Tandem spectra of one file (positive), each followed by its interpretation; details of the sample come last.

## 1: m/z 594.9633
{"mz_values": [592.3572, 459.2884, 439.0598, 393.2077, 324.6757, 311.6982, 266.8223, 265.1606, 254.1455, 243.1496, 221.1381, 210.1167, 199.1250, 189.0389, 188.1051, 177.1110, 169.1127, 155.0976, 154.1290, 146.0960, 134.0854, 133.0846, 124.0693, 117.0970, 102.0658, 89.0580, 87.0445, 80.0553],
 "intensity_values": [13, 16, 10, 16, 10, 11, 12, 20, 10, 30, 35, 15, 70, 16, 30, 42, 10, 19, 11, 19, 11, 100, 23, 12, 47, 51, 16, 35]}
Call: Fragments with one fitting formula: 146.0960 C10H12N+, 87.0445 C4H7O2+. Formula: undetermined. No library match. Retention time: 255 s.

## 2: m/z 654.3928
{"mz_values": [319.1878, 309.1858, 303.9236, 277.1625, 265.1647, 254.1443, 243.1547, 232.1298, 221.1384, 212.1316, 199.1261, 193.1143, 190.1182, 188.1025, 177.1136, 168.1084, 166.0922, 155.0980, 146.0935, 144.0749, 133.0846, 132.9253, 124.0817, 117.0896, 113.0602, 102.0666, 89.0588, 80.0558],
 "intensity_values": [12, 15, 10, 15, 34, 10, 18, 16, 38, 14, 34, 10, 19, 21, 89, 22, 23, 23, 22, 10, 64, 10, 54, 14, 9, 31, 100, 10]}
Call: Fragments with one fitting formula: 113.0602 C6H9O2+, 89.0588 C4H9O2+. Formula: undetermined. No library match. Retention time: 258 s.

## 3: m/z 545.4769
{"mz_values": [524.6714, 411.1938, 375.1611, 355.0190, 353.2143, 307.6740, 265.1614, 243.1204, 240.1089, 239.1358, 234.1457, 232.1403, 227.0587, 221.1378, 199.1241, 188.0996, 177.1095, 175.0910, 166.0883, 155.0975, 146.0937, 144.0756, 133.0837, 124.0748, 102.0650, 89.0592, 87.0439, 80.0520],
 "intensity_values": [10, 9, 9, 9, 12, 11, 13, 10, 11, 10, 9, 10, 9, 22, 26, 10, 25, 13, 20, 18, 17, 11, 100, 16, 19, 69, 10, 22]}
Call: Fragments with one fitting formula: 144.0756 C5H10N3O2+, 102.0650 C3H8N3O+, 89.0592 C4H9O2+, 87.0439 C4H7O2+. Formula: undetermined. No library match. Retention time: 258 s.

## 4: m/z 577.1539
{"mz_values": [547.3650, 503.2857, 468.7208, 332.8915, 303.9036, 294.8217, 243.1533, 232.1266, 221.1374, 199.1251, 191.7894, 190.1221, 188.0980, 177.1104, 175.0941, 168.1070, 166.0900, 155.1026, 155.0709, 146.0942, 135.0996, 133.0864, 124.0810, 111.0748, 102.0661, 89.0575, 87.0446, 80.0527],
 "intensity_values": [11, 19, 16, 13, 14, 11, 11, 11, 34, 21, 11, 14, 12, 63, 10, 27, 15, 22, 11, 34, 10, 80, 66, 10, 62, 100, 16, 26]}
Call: Fragments with one fitting formula: 155.0709 C8H11O3+, 133.0864 C6H13O3+, 87.0446 C4H7O2+. Formula: undetermined. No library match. Retention time: 254 s.

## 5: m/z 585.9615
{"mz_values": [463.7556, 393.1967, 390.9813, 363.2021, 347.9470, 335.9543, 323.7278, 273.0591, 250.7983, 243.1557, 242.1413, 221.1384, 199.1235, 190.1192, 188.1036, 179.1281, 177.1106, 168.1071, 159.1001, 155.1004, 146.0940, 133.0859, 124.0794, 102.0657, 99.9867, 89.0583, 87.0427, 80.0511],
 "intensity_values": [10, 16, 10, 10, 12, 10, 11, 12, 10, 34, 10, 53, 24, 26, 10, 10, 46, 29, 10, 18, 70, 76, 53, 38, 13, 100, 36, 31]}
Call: Fragments with one fitting formula: 133.0859 C6H13O3+, 102.0657 C3H8N3O+. Formula: undetermined. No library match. Retention time: 254 s.

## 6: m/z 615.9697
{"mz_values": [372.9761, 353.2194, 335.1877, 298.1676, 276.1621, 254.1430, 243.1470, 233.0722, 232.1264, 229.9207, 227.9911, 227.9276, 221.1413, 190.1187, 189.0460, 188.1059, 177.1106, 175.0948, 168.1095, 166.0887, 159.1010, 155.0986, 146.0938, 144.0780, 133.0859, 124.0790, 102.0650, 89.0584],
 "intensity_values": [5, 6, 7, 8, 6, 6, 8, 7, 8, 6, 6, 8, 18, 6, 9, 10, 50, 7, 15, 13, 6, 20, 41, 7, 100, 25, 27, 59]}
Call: Fragments with one fitting formula: 133.0859 C6H13O3+, 102.0650 C3H8N3O+. Formula: undetermined. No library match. Retention time: 256 s.

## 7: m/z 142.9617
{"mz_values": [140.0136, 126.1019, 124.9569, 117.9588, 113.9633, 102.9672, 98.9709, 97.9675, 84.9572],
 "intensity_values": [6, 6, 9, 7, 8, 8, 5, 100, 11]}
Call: Likely inorganic or metal-containing ion. Confidence 0.80. Retention time: 32 s.

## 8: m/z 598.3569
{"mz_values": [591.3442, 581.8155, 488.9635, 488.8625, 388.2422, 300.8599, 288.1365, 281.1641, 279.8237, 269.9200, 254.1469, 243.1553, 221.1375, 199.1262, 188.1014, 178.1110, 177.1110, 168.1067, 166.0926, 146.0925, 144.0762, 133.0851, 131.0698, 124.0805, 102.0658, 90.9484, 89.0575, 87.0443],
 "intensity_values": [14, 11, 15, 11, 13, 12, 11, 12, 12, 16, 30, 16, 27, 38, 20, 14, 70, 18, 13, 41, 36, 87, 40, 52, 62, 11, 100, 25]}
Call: Fragments with one fitting formula: 144.0762 C5H10N3O2+, 87.0443 C4H7O2+. Formula: undetermined. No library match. Retention time: 254 s.

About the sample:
Acquired on: maXis
Study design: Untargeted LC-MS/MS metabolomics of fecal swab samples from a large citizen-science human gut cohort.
Run type: blank
Project: AmericanGut3K dataset
